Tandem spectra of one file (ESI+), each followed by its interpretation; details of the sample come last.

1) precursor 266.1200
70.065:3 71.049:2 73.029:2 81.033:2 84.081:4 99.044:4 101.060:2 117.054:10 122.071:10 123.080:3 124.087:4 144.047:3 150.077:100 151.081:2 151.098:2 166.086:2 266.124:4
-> Low-mass fragments fit 150.077 C6H8N5+. Retention time: 0.5 min.

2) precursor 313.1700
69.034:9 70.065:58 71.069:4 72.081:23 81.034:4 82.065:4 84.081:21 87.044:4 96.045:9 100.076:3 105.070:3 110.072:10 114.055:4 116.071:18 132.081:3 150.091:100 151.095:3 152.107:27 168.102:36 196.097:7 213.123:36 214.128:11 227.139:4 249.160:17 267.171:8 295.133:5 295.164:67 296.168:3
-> Low-mass fragments fit 152.107 C9H14NO+, 150.091 C9H12NO+, 116.071 C5H10NO2+, 96.045 C5H6NO+, 84.081 C5H10N+, 72.081 C4H10N+, 70.065 C4H8N+, 69.034 C4H5O+. Commonly read as 84.081 (lysine or pipecolate immonium), 70.065 (proline immonium), though other structures fit. Retention time: 0.5 min.

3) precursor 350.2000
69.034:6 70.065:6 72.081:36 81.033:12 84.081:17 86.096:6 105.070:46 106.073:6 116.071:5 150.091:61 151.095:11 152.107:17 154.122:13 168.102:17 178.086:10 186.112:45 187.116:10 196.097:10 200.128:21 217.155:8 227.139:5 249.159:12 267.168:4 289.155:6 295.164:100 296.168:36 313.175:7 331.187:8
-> Low-mass fragments fit 152.107 C9H14NO+, 150.091 C9H12NO+, 116.071 C5H10NO2+, 105.070 C8H9+, 86.096 C5H12N+, 84.081 C5H10N+, 81.033 C5H5O+, 72.081 C4H10N+, 70.065 C4H8N+, 69.034 C4H5O+. Commonly read as 84.081 (lysine or pipecolate immonium), though other structures fit. Retention time: 0.6 min.

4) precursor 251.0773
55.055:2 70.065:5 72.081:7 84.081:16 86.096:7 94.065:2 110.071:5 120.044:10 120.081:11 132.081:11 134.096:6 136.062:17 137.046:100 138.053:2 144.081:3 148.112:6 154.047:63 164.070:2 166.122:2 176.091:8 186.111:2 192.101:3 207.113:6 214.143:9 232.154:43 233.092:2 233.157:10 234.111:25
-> Tentative composition C10H11N4O4+. Another ion of the same compound would help confirm this. Retention time: 0.5 min.

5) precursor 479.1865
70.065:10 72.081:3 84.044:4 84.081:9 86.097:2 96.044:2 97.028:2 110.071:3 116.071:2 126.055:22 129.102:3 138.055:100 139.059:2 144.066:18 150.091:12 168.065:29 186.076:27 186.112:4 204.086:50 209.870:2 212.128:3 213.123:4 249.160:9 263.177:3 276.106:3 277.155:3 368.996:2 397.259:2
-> Likely (NAG)(NAM)-None, CC(=O)NC1C(OC2C(CO)OC(O)C(NC(C)=O)C2OC(C)C(=O)O)OC(CO)C(O)C1O or a close isomer (C19H32N2O13, [M+H-H2O]+). Confidence 0.79. Retention time: 0.5 min.
Possible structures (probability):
- (NAG)(NAM)-None, CC(=O)NC1C(OC2C(CO)OC(O)C(NC(C)=O)C2OC(C)C(=O)O)OC(CO)C(O)C1O as [M+H-H2O]+: 0.47
- (NAG)(anNAM)-None, CC(=O)NC1C(OC2C3COC(O3)C(NC(C)=O)C2OC(C)C(=O)O)OC(CO)C(O)C1O as [M+H]+: 0.07
- beta-MurNAc-(1->4)-GlcpNAc, CC(=O)NC1C(O)OC(CO)C(OC2OC(CO)C(O)C(OC(C)C(=O)O)C2NC(C)=O)C1O as [M+H-H2O]+: 0.07
- CC(=O)NC1C(OC(=O)C(C)OC2C(O)C(CO)OC(O)C2NC(C)=O)OC(CO)C(O)C1O as [M+H-H2O]+: 0.03
- not listed: 0.36
Peaks:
- 249.160 C14H21N2O2+
- 204.086 C8H14NO5+
- 186.076 C8H12NO4+
- 168.065 C8H10NO3+
- 150.091 C9H12NO+
- 144.066 C6H10NO3+
- 138.055 C7H8NO2+
- 126.055 C6H8NO2+
- 84.081 C5H10N+
- 84.044 C4H6NO+
- 70.065 C4H8N+

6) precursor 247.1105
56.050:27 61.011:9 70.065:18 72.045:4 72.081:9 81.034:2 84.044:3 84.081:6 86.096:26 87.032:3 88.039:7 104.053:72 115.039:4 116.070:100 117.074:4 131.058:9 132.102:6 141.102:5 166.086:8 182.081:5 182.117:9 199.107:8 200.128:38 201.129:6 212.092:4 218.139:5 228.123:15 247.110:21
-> Likely Methionylproline, CSCCC(N)C(=O)N1CCCC1C(=O)O or a close isomer (C10H18N2O3S, [M+H]+). Class: Carboxylic acids and derivatives. Confidence 0.75. Retention time: 0.6 min.
Possible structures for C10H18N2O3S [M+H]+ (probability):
- Methionylproline, CSCCC(N)C(=O)N1CCCC1C(=O)O: 0.75
- not listed: 0.25
Peaks:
- 247.110 C10H19N2O3S+ (precursor)
- 200.128 C10H18NO3+ loss of HNS
- 199.107 C9H15N2O3+ loss of CH4S
- 182.117 C10H16NO2+ loss of H3NOS
- 182.081 C9H12NO3+ loss of CH7NS
- 166.086 C9H12NO2+ loss of CH7NOS
- 141.102 C7H13N2O+
- 132.102 C6H14NO2+
- 116.070 C5H10NO2+
- 104.053 C4H10NS+
- 88.039 C3H6NO2+
- 86.096 C5H12N+
- 84.081 C5H10N+
- 72.081 C4H10N+
- 70.065 C4H8N+
- 61.011 C2H5S+
- 56.050 C3H6N+

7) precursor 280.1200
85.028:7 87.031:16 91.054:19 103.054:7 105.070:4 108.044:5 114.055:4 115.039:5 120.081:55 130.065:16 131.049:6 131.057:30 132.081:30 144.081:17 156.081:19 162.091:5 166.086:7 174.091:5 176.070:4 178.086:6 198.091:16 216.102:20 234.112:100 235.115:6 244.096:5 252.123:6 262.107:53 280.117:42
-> Reads as metal adduct ion. Confidence 0.55. Retention time: 0.5 min.

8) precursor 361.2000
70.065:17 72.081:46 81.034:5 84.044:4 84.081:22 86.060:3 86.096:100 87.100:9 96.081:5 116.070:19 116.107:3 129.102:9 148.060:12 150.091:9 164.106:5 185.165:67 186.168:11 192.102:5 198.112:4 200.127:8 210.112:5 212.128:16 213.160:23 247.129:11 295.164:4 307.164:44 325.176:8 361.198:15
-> Low-mass fragments fit 116.070 C5H10NO2+, 86.096 C5H12N+, 84.081 C5H10N+, 72.081 C4H10N+, 70.065 C4H8N+. Commonly read as 86.096 (leucine or isoleucine immonium), 84.081 (lysine or pipecolate immonium), 70.065 (proline immonium), though other structures fit. Retention time: 0.6 min.

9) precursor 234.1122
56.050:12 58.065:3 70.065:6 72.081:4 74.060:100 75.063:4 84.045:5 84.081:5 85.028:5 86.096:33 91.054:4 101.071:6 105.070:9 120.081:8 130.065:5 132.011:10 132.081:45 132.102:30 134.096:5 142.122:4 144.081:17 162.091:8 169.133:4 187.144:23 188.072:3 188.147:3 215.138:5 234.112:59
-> Tentative composition C13H16NO3+. Confidence 0.52. Retention time: 0.5 min.
Peaks:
- 234.112 C13H16NO3+ (precursor)
- 162.091 C10H12NO+ loss of C3H4O2
- 144.081 C10H10N+ loss of C3H6O3
- 134.096 C9H12N+
- 132.081 C9H10N+
- 130.065 C9H8N+
- 120.081 C8H10N+
- 105.070 C8H9+
- 86.096 C5H12N+
- 85.028 C4H5O2+
- 84.081 C5H10N+
- 84.045 C4H6NO+
- 74.060 C3H8NO+
- 72.081 C4H10N+
- 70.065 C4H8N+
- 56.050 C3H6N+

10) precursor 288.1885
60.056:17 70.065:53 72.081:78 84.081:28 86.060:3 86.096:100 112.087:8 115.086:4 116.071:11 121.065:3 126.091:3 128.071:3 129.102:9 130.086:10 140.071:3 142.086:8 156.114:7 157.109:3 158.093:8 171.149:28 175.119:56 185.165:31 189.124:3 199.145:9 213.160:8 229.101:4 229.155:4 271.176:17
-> Low-mass fragments fit 86.096 C5H12N+, 84.081 C5H10N+, 72.081 C4H10N+, 70.065 C4H8N+. Commonly read as 86.096 (leucine or isoleucine immonium), 84.081 (lysine or pipecolate immonium), 70.065 (proline immonium), though other structures fit. Retention time: 0.5 min.

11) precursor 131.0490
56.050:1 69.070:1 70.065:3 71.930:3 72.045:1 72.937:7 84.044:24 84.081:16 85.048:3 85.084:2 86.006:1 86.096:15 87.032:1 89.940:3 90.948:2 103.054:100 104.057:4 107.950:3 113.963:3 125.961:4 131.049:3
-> Losses from the precursor: CO to 103.054. Low-mass fragments fit 103.054 C8H7+, 84.081 C5H10N+. Commonly read as 84.081 (lysine or pipecolate immonium), though other structures fit. Retention time: 0.5 min.

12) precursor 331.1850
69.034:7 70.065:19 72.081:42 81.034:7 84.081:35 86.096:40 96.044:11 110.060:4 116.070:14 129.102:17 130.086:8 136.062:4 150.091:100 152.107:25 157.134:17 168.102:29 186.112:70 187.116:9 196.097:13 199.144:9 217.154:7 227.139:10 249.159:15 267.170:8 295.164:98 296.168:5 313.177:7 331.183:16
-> Tentative composition C15H27N2O6+. Confidence 0.76. Retention time: 0.5 min.
Peaks:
- 331.183 C15H27N2O6+ (precursor)
- 313.177 C15H25N2O5+ loss of H2O
- 295.164 C15H23N2O4+ loss of 2 H2O
- 267.170 C14H23N2O3+ loss of CH2O2 + H2O
- 249.159 C14H21N2O2+ loss of CH6O4
- 227.139 C11H19N2O3+
- 217.154 C10H21N2O3+
- 199.144 C10H19N2O2+
- 196.097 C10H14NO3+
- 186.112 C9H16NO3+
- 168.102 C9H14NO2+
- 157.134 C8H17N2O+
- 152.107 C9H14NO+
- 150.091 C9H12NO+
- 130.086 C6H12NO2+
- 129.102 C6H13N2O+
- 116.070 C5H10NO2+
- 96.044 C5H6NO+
- 86.096 C5H12N+
- 84.081 C5H10N+
- 81.034 C5H5O+
- 72.081 C4H10N+
- 70.065 C4H8N+
- 69.034 C4H5O+

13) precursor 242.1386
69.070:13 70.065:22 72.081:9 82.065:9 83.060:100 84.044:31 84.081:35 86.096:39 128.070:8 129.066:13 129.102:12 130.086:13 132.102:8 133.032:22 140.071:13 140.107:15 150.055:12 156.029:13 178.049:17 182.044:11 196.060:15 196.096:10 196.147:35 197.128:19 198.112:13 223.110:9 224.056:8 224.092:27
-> Tentative composition C12H20NO4+. Another ion of the same compound would help confirm this. Retention time: 0.5 min.

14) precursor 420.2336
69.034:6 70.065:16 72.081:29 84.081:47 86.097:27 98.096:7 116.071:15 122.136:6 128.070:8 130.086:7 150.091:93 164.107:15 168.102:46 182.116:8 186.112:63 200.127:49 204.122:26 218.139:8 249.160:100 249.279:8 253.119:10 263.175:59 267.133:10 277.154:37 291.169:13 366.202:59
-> Tentative composition C18H34N3O8+. Another ion of the same compound would help confirm this. Confidence 0.57. Retention time: 0.6 min.
Peaks:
- 366.202 C18H28N3O5+ loss of 3 H2O
- 291.169 C16H23N2O3+
- 277.154 C15H21N2O3+
- 263.175 C15H23N2O2+
- 218.139 C10H20NO4+
- 204.122 C9H18NO4+
- 200.127 C10H18NO3+
- 186.112 C9H16NO3+
- 168.102 C9H14NO2+
- 164.107 C10H14NO+
- 150.091 C9H12NO+
- 130.086 C6H12NO2+
- 128.070 C6H10NO2+
- 116.071 C5H10NO2+
- 98.096 C6H12N+
- 86.097 C5H12N+
- 84.081 C5H10N+
- 72.081 C4H10N+
- 70.065 C4H8N+
- 69.034 C4H5O+

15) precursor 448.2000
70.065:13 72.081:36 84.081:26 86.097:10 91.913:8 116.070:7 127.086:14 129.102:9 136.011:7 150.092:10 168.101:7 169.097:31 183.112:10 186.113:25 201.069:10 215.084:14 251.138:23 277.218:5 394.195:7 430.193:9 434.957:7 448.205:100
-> Low-mass fragments fit 150.092 C9H12NO+, 129.102 C6H13N2O+, 127.086 C6H11N2O+, 116.070 C5H10NO2+, 86.097 C5H12N+, 84.081 C5H10N+, 72.081 C4H10N+, 70.065 C4H8N+. Commonly read as 86.097 (leucine or isoleucine immonium), 84.081 (lysine or pipecolate immonium), 70.065 (proline immonium), though other structures fit. Retention time: 0.6 min.

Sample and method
Source: Mus musculus
Mass spectrometer: Q Exactive
Study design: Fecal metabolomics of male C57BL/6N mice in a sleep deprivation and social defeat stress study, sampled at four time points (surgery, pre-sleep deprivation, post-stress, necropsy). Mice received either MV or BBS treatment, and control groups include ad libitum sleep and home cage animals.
Extract: methanol-water (1:1)
Latitude and longitude as deposited: 42.06 N, 87.67 W
Method: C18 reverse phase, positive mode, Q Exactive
Material: stool
Strain: C57BL/6N
Treatment: BBS (control)
Time: post stress
Sleep: sleep deprivation
Project: ONR Primary - Stool
